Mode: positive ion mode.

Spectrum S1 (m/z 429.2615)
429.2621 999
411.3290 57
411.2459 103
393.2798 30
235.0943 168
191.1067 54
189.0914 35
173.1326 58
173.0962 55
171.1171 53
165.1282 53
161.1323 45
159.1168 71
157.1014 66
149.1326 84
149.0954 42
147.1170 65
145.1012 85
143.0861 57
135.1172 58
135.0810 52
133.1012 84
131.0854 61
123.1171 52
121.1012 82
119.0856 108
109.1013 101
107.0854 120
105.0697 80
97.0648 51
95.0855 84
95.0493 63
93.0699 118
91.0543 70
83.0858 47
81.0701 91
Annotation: Best ion formula, uncertain: C24H38NaO5+. Confidence 0.81. Eluted at 9.7 min.
Annotated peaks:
  429.2621 C24H38NaO5+ precursor
  235.0943 C11H16NaO4+
  191.1067 C12H15O2+
  189.0914 C12H13O2+
  173.1326 C13H17+
  173.0962 C12H13O+
  171.1171 C13H15+
  165.1282 C11H17O+
  161.1323 C12H17+
  159.1168 C12H15+
  157.1014 C12H13+
  149.1326 C11H17+
  149.0954 C10H13O+
  147.1170 C11H15+
  143.0861 C11H11+
  135.1172 C10H15+
  135.0810 C9H11O+
  131.0854 C10H11+
  123.1171 C9H15+
  119.0856 C9H11+
  109.1013 C8H13+
  107.0854 C8H11+
  105.0697 C8H9+
  97.0648 C6H9O+
  95.0855 C7H11+
  95.0493 C6H7O+
  93.0699 C7H9+
  91.0543 C7H7+
  83.0858 C6H11+
  81.0701 C6H9+

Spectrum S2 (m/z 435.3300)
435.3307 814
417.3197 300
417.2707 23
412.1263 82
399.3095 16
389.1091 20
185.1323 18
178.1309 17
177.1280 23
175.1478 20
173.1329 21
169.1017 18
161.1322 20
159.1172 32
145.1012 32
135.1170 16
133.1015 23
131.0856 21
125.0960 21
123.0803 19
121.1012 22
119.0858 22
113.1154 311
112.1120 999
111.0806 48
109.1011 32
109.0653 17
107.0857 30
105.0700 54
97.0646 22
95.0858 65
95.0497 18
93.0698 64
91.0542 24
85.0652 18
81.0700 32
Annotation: Best ion formula, uncertain: C26H44NO4+. What was isolated is the M+1 isotope of that ion. Confidence 0.52. Eluted at 9.9 min.

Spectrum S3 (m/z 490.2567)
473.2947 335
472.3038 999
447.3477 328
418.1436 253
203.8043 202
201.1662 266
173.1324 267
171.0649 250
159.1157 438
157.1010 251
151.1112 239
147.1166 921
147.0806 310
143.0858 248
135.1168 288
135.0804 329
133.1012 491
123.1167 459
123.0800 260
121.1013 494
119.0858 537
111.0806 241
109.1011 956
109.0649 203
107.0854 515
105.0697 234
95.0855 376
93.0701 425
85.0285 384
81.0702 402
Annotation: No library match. No confident formula. By mass alone: 173.1324 C13H17+, 157.1010 C12H13+, 147.1166 C11H15+, 143.0858 C11H11+, 135.1168 C10H15+, 135.0804 C9H11O+, 123.1167 C9H15+, 123.0800 C8H11O+, 119.0858 C9H11+, 111.0806 C7H11O+, 109.1011 C8H13+, 109.0649 C7H9O+, 107.0854 C8H11+, 105.0697 C8H9+, 95.0855 C7H11+, 93.0701 C7H9+, 85.0285 C4H5O2+, 81.0702 C6H9+. Eluted at 9.9 min.

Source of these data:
Source given for the study: environmental samples
Mass spectrometer: Q Exactive
Sample metadata: method: C18 reverse phase, Q Exactive, positive ESI; extract: solid phase extraction (PPL), methanol; material: dissolved organic matter from seawater (PPL extract)
Study: Lab ETNP 2017 and 2018
MassIVE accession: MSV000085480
